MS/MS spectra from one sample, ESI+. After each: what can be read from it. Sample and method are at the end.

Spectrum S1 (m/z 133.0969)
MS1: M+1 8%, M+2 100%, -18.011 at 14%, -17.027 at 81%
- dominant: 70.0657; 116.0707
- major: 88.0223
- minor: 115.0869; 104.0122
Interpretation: [M+H]+ of C5H12N2O2, probably Ornithine, NCCCC(N)C(=O)O. Likely class: Carboxylic acids and derivatives. Confidence 0.81. tR 804 s. Collision energy 35.
Structure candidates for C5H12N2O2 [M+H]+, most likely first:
- Ornithine, NCCCC(N)C(=O)O: 81%
- none of these: 19%
Assigned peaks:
- 70.0657 = C4H8N+
- 115.0869 = C5H11N2O+
- 116.0707 = C5H10NO2+

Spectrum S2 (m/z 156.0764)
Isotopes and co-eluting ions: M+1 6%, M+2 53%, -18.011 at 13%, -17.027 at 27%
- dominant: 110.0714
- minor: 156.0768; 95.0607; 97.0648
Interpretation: Likely formula C6H9N3O2 ([M+H]+, ion C6H10N3O2+). Confidence 0.78. tR 846 s. Collision energy 35.
Structure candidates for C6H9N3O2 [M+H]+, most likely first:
- histidine, NC(Cc1c[nH]cn1)C(=O)O: 34%
- 3-Imidazolyl-alanine, NC(Cc1ncc[nH]1)C(=O)O: 7%
- Cc1ncc(N)n1CC(=O)O (in silico): 3%
- none of these: 56%
Assigned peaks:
- 95.0607 = C5H7N2+
- 110.0714 = C5H8N3+
- 156.0768 = C6H10N3O2+ precursor

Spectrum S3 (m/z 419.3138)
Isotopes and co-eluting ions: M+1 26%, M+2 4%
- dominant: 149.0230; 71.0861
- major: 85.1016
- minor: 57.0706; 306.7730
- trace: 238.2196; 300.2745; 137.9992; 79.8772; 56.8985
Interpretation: Likely formula C26H42O4 ([M+H]+, ion C26H43O4+). Likely class: Benzene and substituted derivatives. Confidence 0.98. tR 811 s. Collision energy 35.
Structure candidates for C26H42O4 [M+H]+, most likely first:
- Diisononyl phthalate, CC(C)CCCCCCOC(=O)c1ccccc1C(=O)OCCCCCCC(C)C: 30%
- Bis(3,5,5-trimethylhexyl) phthalate, CC(CCOC(=O)c1ccccc1C(=O)OCCC(C)CC(C)(C)C)CC(C)(C)C: 5%
- bis(2,4-dimethylheptyl) benzene-1,2-dicarboxylate, CCCC(C)CC(C)COC(=O)c1ccccc1C(=O)OCC(C)CC(C)CCC: 3%
- none of these: 62%
Assigned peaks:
- 57.0706 = C4H9+
- 71.0861 = C5H11+
- 85.1016 = C6H13+
- 149.0230 = C8H5O3+

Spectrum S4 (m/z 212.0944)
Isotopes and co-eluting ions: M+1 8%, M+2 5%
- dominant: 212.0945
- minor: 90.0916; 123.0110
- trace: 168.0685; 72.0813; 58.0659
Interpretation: The ion is C7H18NO4S+. Likely class: Organic sulfonic acids and derivatives. Confidence 1.00. tR 842 s. Collision energy 35.
Structure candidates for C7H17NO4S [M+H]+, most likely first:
- C[N+](C)(CCO)CCCS(=O)(=O)[O-]: 30%
- none of these: 70%
Assigned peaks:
- 58.0659 = C3H8N+
- 72.0813 = C4H10N+
- 90.0916 = C4H12NO+
- 123.0110 = C3H7O3S+
- 168.0685 = C5H14NO3S+
- 212.0945 = C7H18NO4S+ precursor

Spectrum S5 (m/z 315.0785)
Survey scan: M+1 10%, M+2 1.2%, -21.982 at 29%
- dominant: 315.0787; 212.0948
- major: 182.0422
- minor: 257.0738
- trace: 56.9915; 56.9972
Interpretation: The ion is C10H16N2NaO8+. tR 829 s. Collision energy 35.

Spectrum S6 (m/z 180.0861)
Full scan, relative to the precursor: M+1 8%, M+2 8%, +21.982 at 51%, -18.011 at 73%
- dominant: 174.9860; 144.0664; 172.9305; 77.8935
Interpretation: The ion is C6H14NO5+. A better scan would help confirm this. Much of the strong signal is not assigned to this ion. tR 811 s. Collision energy 35.

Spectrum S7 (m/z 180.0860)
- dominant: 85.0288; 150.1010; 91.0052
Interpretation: The ion is C6H14NO5+. The spectrum may be mixed. tR 860 s. Collision energy 35.

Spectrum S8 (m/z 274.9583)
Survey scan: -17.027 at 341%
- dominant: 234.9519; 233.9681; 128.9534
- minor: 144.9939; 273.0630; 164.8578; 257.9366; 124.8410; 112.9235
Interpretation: Reads as inorganic or metal-containing ion. Confidence 0.80. tR 828 s. Collision energy 35.

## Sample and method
Organism: Mus musculus
Acquired on: Thermo Q Exactive Orbitrap
Sample metadata: health: diabetic pregnancy (hyperglycemic); genotype: Akita diabetic dam; time: embryonic day 18; treatment: 13C-glucose infusion of dam for 3 hours; material: maternal serum; chromatography: HILIC; SeQuant ZIC-HILIC (150 x 2.1mm,5um)
Project: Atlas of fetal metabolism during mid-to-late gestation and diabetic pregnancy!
